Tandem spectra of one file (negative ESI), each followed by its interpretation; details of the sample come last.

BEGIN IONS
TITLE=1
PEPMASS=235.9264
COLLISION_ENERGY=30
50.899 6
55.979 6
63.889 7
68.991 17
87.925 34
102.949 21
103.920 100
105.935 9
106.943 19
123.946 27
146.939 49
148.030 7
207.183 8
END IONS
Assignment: Reads as inorganic or metal-containing ion. Estimated probability 0.80. Retention 598 s.

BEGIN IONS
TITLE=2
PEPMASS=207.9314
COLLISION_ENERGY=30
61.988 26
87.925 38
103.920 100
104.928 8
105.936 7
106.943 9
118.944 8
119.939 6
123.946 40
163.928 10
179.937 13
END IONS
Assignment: Reads as inorganic or metal-containing ion. Estimated probability 0.80. Retention 600 s.

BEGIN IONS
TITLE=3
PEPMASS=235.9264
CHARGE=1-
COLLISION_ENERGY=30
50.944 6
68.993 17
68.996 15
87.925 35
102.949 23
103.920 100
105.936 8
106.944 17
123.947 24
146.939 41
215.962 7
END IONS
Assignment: Reads as inorganic or metal-containing ion. Estimated probability 0.80. Retention 614 s.

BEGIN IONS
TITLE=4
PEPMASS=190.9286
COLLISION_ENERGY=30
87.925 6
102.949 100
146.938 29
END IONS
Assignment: Reads as inorganic or metal-containing ion. Estimated probability 0.80. Retention 619 s.

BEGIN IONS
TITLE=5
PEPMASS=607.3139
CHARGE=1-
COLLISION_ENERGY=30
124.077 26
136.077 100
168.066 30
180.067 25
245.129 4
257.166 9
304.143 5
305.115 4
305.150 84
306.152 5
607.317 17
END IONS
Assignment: Ion C33H43N4O7-, likely [M-H]- of C33H44N4O7; structure open. Estimated probability 0.86. Retention 626 s.
Peaks: m/z 124.077 C7H10NO-; m/z 136.077 C8H10NO-; m/z 168.066 C8H10NO3-; m/z 180.067 C9H10NO3-; m/z 245.129 C14H17N2O2-; m/z 257.166 C16H21N2O-; m/z 305.150 C16H21N2O4-; m/z 607.317 precursor

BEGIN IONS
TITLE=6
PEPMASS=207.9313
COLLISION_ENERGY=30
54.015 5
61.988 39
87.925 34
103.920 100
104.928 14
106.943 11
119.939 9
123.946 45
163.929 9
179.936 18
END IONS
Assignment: Reads as inorganic or metal-containing ion. Estimated probability 0.80. Retention 630 s.

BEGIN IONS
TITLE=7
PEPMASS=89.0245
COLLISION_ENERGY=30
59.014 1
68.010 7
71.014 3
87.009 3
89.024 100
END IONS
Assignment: Ion C3H5O3-, likely [M-H]- of C3H6O3; structure open. Retention 633 s.

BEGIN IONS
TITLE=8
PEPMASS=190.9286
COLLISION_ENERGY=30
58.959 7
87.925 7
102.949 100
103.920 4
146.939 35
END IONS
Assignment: Reads as inorganic or metal-containing ion. Estimated probability 0.80. Retention 635 s.

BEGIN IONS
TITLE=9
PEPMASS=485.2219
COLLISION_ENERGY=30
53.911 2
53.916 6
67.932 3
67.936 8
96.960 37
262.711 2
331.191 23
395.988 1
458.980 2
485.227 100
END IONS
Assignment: Formula candidates: C24H37O8S- (45% of fragment height). Top candidate: [M-H]- of C24H38O8S. Assuming C24H37O8S-: main product ions: 331.191 C20H27O4-, 96.960 HO4S-. Retention 639 s.

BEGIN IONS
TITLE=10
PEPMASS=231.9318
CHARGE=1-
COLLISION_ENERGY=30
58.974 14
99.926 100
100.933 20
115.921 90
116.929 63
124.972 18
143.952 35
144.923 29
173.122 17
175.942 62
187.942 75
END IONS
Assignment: Reads as inorganic or metal-containing ion. Estimated probability 0.80. Retention 641 s.

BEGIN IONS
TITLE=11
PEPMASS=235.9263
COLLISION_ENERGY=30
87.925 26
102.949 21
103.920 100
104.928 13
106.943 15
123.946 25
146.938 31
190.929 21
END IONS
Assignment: Reads as inorganic or metal-containing ion. Estimated probability 0.80. Retention 646 s.

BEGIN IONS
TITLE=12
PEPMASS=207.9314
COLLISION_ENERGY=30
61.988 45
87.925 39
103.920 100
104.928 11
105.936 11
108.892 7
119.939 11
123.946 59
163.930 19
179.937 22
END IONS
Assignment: Reads as inorganic or metal-containing ion. Estimated probability 0.80. Retention 646 s.

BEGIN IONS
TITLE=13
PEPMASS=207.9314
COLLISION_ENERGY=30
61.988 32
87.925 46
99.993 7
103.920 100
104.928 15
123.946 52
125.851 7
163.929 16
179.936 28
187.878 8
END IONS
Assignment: Reads as inorganic or metal-containing ion. Estimated probability 0.80. Retention 662 s.

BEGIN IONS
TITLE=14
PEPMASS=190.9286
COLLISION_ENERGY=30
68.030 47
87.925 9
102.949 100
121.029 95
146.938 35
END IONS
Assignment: Reads as inorganic or metal-containing ion. A better scan would help confirm this. Estimated probability 0.78. Retention 666 s.

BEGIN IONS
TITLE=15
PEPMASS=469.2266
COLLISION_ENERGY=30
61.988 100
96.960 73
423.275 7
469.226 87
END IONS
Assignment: The ion is C24H37O7S-. A better scan would help confirm this. Retention 669 s.

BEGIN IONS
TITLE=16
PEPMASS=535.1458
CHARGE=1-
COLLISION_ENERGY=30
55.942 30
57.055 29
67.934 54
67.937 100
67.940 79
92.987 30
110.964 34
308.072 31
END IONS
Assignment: Ion formula probably C25H27O13-. A better scan would help confirm this. Much of the strong signal is not assigned to this ion. Retention 671 s.

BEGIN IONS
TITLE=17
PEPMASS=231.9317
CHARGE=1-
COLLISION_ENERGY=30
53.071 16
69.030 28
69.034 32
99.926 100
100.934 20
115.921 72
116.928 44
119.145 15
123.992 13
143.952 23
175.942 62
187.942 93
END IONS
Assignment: Reads as inorganic or metal-containing ion. Estimated probability 0.80. Retention 672 s.

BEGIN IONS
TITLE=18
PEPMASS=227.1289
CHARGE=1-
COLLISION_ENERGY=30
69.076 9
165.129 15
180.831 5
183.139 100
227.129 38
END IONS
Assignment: Tentatively the lipid FA 12:2;O2 (C12H20O4, [M-H]-). Estimated probability 0.52. Retention 675 s.
Peaks: m/z 165.129 C11H17O- (loss of CH2O3); m/z 183.139 C11H19O2- (loss of CO2); m/z 227.129 precursor

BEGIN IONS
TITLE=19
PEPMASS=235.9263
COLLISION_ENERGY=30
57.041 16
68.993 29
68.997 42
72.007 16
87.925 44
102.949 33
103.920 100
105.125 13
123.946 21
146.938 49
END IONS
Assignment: Reads as inorganic or metal-containing ion. Estimated probability 0.80. Retention 677 s.

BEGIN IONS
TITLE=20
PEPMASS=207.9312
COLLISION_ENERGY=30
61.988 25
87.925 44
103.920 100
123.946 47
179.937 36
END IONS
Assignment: Reads as inorganic or metal-containing ion. Estimated probability 0.65. Retention 678 s.

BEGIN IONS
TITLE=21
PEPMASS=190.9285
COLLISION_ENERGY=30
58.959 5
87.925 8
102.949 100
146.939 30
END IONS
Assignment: Reads as inorganic or metal-containing ion. Estimated probability 0.80. Retention 683 s.

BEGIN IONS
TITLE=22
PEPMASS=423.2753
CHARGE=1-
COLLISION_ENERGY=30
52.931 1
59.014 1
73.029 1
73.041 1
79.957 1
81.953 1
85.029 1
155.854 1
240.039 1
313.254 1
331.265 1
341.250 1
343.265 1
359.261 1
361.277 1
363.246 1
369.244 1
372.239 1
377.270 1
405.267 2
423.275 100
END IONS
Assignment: The ion is C24H39O6-. A better scan would help confirm this. Retention 686 s.

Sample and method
MS platform: Thermo Scientific Q Exactive Plus
Accession: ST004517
